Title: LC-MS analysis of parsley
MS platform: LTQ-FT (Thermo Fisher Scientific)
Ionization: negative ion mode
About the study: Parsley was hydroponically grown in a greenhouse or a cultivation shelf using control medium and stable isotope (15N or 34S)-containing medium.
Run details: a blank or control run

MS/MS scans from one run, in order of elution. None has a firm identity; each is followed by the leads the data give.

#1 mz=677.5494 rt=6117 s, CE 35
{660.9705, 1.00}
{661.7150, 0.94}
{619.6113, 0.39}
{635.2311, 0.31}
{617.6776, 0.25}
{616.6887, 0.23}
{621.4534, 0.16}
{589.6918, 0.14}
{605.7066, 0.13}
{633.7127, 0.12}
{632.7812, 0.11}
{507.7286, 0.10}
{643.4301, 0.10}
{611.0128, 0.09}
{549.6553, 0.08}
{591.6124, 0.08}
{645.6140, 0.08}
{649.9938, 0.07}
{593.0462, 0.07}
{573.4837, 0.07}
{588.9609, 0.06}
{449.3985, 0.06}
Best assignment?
Reads as inorganic or metal-containing ion. Estimated probability 0.65.

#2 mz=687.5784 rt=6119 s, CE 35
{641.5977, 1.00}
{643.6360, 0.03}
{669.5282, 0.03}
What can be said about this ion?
Reads as inorganic or metal-containing ion. Estimated probability 0.65.

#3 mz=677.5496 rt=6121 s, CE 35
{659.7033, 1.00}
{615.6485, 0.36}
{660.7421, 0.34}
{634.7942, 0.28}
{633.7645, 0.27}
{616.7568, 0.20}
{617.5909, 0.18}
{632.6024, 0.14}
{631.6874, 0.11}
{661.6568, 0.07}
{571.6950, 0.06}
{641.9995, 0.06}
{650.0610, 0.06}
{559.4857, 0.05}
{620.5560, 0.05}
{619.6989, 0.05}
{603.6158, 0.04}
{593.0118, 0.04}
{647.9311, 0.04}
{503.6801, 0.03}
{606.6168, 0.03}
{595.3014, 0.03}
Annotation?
Reads as inorganic or metal-containing ion. Estimated probability 0.65.

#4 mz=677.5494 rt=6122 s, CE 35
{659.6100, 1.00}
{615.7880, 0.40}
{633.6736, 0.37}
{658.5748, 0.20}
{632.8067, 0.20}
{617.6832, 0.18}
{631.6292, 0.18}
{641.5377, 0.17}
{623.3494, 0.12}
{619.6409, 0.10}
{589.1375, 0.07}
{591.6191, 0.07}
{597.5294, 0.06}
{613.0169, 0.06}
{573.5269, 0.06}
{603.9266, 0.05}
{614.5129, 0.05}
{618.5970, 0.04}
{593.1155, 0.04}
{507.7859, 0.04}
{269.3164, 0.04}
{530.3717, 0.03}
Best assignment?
Reads as inorganic or metal-containing ion. Estimated probability 0.65.

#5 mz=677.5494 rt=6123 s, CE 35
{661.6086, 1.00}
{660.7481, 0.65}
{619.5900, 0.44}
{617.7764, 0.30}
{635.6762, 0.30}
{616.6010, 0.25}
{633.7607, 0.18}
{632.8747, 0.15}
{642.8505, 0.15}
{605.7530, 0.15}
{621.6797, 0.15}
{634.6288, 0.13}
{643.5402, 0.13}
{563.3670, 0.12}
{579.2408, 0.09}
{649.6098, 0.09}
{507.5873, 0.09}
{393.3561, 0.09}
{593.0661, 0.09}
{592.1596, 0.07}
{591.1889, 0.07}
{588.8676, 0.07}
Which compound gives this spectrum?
Reads as inorganic or metal-containing ion. Estimated probability 0.65.

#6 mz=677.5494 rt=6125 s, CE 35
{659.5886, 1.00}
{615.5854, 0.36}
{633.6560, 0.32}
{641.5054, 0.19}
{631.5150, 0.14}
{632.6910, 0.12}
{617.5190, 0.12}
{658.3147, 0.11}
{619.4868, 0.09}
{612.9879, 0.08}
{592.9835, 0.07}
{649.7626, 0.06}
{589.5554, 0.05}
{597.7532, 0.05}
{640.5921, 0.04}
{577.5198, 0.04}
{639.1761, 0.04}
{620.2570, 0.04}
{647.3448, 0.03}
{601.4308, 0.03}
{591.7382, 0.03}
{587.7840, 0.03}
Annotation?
Reads as inorganic or metal-containing ion. Estimated probability 0.65.

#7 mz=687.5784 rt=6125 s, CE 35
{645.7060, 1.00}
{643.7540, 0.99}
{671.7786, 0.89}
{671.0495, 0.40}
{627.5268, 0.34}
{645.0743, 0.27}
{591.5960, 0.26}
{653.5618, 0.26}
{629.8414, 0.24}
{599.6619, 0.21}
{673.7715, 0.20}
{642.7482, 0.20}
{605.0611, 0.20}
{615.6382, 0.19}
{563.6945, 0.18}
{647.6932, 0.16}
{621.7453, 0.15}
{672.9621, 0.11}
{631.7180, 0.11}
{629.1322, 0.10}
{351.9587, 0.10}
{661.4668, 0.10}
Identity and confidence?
Reads as inorganic or metal-containing ion. Estimated probability 0.65.

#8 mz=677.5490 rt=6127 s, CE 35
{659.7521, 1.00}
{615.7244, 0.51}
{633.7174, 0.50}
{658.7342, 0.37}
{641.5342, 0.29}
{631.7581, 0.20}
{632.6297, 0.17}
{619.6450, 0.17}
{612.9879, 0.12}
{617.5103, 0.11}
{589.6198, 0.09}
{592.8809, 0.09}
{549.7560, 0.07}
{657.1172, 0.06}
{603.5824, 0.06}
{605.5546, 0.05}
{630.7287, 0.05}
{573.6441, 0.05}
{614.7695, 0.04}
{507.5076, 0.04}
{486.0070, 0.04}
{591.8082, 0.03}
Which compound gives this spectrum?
Reads as inorganic or metal-containing ion. Estimated probability 0.65.

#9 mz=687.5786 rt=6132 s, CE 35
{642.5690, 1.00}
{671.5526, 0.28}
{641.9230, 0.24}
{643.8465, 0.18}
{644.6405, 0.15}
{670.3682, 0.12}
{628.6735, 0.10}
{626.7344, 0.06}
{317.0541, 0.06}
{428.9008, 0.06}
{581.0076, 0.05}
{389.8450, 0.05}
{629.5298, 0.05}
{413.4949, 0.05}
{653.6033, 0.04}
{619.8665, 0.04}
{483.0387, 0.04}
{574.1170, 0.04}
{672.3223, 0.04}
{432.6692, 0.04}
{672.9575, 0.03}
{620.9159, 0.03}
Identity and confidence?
Reads as inorganic or metal-containing ion. Estimated probability 0.65.

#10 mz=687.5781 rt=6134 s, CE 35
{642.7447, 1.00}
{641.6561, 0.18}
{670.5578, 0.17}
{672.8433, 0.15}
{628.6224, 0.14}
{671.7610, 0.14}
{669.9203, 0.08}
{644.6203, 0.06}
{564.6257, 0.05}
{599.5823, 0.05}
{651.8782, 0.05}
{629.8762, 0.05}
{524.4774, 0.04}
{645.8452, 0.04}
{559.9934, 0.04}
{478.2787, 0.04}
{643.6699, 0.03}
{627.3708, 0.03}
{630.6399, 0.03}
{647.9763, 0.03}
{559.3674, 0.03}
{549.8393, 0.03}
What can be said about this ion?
Reads as inorganic or metal-containing ion. Estimated probability 0.65.

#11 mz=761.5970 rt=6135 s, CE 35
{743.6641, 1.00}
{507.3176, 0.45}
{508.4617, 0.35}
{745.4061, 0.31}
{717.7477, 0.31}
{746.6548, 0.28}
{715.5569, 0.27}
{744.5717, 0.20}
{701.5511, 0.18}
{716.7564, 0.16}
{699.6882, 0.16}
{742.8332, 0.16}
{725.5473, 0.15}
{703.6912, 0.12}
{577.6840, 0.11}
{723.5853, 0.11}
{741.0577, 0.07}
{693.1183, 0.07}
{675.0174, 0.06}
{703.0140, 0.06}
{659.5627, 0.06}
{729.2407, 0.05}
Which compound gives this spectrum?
Mass differences fit NH3 to 744.5717, C2H6O to 715.5569.

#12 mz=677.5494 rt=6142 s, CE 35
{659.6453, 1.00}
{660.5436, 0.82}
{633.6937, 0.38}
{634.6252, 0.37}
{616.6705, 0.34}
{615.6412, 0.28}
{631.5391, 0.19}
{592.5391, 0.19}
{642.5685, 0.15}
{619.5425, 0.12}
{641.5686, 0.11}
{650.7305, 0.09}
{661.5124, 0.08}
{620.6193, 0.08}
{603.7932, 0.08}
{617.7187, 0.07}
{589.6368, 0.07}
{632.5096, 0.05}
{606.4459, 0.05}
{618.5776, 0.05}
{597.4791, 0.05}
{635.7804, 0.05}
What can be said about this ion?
Reads as inorganic or metal-containing ion. Estimated probability 0.65.

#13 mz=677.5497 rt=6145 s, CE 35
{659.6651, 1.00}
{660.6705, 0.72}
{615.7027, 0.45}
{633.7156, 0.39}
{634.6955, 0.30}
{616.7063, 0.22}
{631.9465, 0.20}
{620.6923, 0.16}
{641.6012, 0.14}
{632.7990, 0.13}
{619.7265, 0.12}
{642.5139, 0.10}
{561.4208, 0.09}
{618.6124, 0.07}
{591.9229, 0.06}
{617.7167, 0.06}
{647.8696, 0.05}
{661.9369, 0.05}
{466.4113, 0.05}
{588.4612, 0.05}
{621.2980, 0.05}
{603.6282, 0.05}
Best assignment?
Reads as inorganic or metal-containing ion. Estimated probability 0.65.

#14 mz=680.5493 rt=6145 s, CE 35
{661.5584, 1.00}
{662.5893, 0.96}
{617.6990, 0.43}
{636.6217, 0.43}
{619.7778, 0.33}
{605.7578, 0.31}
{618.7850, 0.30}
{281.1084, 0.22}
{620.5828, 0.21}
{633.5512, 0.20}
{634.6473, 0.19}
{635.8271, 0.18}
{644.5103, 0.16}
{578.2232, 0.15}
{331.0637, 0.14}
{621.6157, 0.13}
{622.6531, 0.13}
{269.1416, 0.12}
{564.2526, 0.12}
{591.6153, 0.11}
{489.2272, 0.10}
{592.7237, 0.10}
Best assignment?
Reads as inorganic or metal-containing ion. Estimated probability 0.65.

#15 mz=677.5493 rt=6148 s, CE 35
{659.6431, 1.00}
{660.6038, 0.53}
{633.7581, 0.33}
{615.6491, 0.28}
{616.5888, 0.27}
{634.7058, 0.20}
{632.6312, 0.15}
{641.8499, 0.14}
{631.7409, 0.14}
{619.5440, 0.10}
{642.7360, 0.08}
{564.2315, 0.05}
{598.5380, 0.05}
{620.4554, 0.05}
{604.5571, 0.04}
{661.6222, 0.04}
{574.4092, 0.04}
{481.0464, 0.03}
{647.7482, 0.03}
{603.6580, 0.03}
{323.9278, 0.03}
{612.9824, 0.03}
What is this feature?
Reads as inorganic or metal-containing ion. Estimated probability 0.65.

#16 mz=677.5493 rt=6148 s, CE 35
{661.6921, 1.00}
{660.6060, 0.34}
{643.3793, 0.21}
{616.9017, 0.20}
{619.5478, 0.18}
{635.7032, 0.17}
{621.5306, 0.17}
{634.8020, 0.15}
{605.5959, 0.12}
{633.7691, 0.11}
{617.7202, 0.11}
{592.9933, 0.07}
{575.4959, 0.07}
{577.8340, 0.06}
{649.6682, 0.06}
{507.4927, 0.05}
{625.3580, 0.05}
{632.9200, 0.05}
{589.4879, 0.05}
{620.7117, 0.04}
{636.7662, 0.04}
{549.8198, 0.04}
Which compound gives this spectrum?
Reads as inorganic or metal-containing ion. Estimated probability 0.65.

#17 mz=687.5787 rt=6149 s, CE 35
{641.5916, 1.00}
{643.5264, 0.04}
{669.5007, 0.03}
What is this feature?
Reads as inorganic or metal-containing ion. Estimated probability 0.65.

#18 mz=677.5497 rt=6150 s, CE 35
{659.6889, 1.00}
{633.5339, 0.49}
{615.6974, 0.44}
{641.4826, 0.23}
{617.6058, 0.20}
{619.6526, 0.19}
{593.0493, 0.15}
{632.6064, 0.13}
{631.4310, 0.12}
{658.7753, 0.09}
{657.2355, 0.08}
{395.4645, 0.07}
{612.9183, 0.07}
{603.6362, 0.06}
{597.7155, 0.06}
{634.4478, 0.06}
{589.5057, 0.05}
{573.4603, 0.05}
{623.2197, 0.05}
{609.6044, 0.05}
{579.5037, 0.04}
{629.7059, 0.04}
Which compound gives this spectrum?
Reads as inorganic or metal-containing ion. Estimated probability 0.65.

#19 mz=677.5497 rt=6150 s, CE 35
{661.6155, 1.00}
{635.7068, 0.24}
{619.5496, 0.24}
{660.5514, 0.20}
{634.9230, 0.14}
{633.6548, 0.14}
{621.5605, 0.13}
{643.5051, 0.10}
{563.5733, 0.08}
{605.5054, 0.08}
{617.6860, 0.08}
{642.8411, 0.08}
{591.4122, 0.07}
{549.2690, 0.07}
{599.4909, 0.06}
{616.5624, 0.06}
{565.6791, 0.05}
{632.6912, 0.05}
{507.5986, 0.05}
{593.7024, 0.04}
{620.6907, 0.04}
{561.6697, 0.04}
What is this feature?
Reads as inorganic or metal-containing ion. Estimated probability 0.65.

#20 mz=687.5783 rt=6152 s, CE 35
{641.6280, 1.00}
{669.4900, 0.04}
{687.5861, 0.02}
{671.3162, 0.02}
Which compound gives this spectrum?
Reads as inorganic or metal-containing ion. Estimated probability 0.65.

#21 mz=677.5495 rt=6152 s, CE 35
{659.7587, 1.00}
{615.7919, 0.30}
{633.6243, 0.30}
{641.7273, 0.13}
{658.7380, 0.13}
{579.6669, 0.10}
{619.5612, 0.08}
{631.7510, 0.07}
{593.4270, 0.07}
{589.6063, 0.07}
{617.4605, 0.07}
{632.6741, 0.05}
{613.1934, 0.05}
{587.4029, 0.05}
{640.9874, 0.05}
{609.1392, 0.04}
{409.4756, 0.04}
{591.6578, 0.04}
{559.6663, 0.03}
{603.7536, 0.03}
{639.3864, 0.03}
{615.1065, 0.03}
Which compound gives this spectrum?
Reads as inorganic or metal-containing ion. Estimated probability 0.65.

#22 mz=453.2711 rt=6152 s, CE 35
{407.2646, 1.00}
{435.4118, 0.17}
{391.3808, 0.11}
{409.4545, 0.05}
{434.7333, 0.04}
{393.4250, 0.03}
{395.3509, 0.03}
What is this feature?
Mass differences fit CH2O2 to 407.2646. Tentative formulas, best first: C21H41O10-, score 0.54; C22H37N4O6-, score 0.21.
